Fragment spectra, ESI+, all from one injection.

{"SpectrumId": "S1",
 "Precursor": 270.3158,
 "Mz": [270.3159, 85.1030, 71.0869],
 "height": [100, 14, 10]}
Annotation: The ion is C18H40N+. A better scan would help confirm this. Retention time: 7.3 min.

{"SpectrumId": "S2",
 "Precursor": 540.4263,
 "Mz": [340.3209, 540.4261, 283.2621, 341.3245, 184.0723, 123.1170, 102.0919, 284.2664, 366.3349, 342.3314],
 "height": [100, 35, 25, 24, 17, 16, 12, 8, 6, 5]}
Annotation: The ion is C31H58NO6+. A better scan would help confirm this. Retention time: 7.3 min.

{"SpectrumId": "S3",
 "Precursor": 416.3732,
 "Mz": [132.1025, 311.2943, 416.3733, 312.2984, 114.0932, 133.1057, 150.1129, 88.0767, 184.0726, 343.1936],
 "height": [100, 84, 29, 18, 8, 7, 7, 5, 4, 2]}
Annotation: Best ion formula, uncertain: C24H50NO4+. This ion alone may not settle the call. Retention time: 7.4 min.

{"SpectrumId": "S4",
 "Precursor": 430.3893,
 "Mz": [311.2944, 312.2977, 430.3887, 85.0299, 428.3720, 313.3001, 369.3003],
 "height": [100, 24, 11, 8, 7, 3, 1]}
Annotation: Best ion formula, uncertain: C25H52NO4+. A better scan would help confirm this. Retention time: 7.4 min.

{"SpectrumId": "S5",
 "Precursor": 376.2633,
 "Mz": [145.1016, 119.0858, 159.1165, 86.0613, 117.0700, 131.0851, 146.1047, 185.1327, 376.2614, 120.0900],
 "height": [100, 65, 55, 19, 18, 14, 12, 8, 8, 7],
 "annotation": ["C11H13+", "C9H11+", "", "C4H8NO+", "C9H9+", "", "", "C14H17+", "C26H34NO+ (precursor)", ""]}
Annotation: Best ion formula, uncertain: C26H34NO+. Retention time: 7.5 min.

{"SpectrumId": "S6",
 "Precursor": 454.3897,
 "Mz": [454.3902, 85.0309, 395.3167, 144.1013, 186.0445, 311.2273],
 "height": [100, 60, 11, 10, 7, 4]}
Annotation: The ion is C27H52NO4+. A better scan would help confirm this. Retention time: 7.6 min.

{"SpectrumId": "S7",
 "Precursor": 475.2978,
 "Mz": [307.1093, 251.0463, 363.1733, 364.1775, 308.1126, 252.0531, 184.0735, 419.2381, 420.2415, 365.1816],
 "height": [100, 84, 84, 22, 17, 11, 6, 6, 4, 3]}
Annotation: The ion is C28H44O4P+. A better scan would help confirm this. Retention time: 7.9 min.

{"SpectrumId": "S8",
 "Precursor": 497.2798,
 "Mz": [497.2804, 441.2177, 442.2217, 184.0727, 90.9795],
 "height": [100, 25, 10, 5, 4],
 "annotation": ["C28H43NaO4P+ (precursor)", "C24H35NaO4P+ loss of C4H8", "", "", ""]}
Annotation: Ion C28H43NaO4P+, likely [M+Na]+ of C28H43O4P; structure open. Likely class: Organic phosphoric acids and derivatives. This ion alone may not settle the call. Retention time: 8.0 min.

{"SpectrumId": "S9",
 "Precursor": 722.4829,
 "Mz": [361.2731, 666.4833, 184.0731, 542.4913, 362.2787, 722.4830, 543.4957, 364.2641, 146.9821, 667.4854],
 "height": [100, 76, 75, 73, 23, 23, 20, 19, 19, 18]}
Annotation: No confident formula. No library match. Retention time: 8.1 min.

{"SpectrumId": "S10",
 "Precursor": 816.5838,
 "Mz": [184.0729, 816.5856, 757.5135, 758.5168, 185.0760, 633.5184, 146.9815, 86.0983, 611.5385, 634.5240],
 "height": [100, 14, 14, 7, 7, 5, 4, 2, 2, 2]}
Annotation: Best ion formula, uncertain: C46H84NNaO7P+. A better scan would help confirm this. Retention time: 8.3 min.

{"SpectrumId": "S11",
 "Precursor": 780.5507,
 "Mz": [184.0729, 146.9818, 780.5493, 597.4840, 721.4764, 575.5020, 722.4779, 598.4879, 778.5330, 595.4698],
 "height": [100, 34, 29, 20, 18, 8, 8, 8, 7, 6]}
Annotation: Best ion formula, uncertain: C42H80NNaO8P+. Retention time: 8.3 min.

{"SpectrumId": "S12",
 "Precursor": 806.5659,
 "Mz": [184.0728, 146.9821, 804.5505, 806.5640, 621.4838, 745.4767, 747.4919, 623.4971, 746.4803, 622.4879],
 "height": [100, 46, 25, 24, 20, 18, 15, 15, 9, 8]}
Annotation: The ion is C46H81NO8P+. A better scan would help confirm this. Retention time: 8.4 min.

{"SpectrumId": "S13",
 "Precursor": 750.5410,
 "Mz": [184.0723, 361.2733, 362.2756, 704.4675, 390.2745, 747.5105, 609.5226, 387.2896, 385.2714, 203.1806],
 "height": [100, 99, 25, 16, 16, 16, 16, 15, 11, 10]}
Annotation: The ion is C43H77NO7P+. A better scan would help confirm this. Retention time: 8.5 min.

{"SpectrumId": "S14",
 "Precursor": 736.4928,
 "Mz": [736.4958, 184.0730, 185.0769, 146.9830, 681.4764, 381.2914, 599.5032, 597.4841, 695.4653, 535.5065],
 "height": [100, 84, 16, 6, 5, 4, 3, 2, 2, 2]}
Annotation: Best ion formula, uncertain: C41H71NO8P+. A better scan would help confirm this. Retention time: 8.6 min.

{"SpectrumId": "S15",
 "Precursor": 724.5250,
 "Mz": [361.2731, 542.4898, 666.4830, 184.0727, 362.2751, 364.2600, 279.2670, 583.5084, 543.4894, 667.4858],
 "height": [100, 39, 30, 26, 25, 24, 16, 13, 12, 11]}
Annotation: Best ion formula, uncertain: C41H75NO7P+. A better scan would help confirm this. Retention time: 8.6 min.

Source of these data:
Sample origin: Mus musculus
MS platform: impact
Preparation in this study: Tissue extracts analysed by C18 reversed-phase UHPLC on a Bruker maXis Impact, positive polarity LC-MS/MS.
Run details: material: uterus; method: C18 RP-UHPLC positive maXis Impact
